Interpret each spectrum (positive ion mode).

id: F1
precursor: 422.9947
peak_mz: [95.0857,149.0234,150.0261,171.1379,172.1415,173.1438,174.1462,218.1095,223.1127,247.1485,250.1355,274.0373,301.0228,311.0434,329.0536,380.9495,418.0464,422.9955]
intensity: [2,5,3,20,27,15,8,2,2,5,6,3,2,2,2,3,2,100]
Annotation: Low-mass fragments fit 171.1379 C10H19O2+, 95.0857 C7H11+. No confident formula. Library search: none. It comes off at 662 s.

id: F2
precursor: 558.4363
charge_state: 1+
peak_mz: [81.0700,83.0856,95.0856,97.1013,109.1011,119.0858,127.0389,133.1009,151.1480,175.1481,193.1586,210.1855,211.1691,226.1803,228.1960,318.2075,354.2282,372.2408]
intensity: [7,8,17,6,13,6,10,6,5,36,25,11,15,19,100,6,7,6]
label: ["C6H9+","C6H11+","C7H11+","C7H13+","C8H13+","C9H11+","C6H7O3+","C10H13+","C11H19+","C13H19+","C13H21O+","C13H24NO+","C13H23O2+","C13H24NO2+","C13H26NO2+",null,null,null]
Annotation: Ion formula probably C31H60NO7+. The call may need more than this one scan. (p = 0.71). It comes off at 667 s.

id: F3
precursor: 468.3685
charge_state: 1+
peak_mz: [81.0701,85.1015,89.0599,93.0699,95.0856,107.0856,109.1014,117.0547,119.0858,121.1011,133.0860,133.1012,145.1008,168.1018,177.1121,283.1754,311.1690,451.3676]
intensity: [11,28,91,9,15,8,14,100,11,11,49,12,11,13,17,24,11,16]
label: ["C6H9+","C6H13+",null,"C7H9+","C7H11+","C8H11+","C8H13+","C5H9O3+","C9H11+","C9H13+",null,"C10H13+","C11H13+","C9H14NO2+",null,null,null,null]
Annotation: Ion C27H50NO5+, likely [M+NH4]+ of C27H46O5; structure open. (p = 0.82). It comes off at 636 s.

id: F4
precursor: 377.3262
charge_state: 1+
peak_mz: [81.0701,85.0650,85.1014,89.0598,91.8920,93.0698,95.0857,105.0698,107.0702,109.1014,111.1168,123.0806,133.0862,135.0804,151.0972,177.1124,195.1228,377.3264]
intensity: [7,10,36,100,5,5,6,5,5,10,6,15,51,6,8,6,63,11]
label: ["C6H9+","C5H9O+","C6H13+",null,null,"C7H9+","C7H11+","C8H9+","C4H11O3+","C8H13+","C8H15+","C8H11O+",null,"C9H11O+","C6H15O4+",null,"C8H19O5+","precursor"]
Annotation: Tentatively 2-[2-[2-(2-tridecoxyethoxy)ethoxy]ethoxy]ethanol, CCCCCCCCCCCCCOCCOCCOCCOCCO or a related isomer (C21H44O5, [M+H]+). Likely class: Organooxygen compounds. (p = 0.60). It comes off at 645 s.
Structure candidates for C21H44O5 [M+H]+, most likely first: 2-[2-[2-(2-tridecoxyethoxy)ethoxy]ethoxy]ethanol, CCCCCCCCCCCCCOCCOCCOCCOCCO 0.60; something else 0.40

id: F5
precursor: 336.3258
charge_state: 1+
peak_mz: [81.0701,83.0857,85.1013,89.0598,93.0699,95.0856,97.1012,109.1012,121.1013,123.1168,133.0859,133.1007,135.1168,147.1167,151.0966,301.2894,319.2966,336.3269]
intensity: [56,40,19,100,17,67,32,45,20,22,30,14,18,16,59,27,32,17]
label: ["C6H9+","C6H11+","C6H13+",null,"C7H9+","C7H11+","C7H13+","C8H13+","C9H13+","C9H15+",null,"C10H13+","C10H15+","C11H15+",null,"C22H37+",null,"precursor"]
Annotation: Ion formula probably C22H42NO+. (p = 0.87). It comes off at 715 s.

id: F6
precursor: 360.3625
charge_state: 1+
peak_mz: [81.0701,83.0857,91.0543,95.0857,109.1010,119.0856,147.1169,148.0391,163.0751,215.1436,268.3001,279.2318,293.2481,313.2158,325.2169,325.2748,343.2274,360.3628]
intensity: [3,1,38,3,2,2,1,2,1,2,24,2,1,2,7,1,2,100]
label: ["C6H9+",null,"C7H7+","C7H11+","C8H13+","C9H11+",null,null,null,null,"C18H38N+",null,null,null,null,null,null,"precursor"]
Annotation: Likely Cetalkonium, CCCCCCCCCCCCCCCC[N+](C)(C)Cc1ccccc1 or a close isomer (C25H46N, [M]+). (p = 0.90). It comes off at 637 s.
Structure candidates for C25H46N [M]+, most likely first: Cetalkonium, CCCCCCCCCCCCCCCC[N+](C)(C)Cc1ccccc1 0.90; something else 0.10

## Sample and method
Source given for the study: Ocean Environmental Samples
MS platform: Q Exactive
Method: Q Exactive LC-MS
Project: 220420 PlumesBlooms EnvMetabOrbi
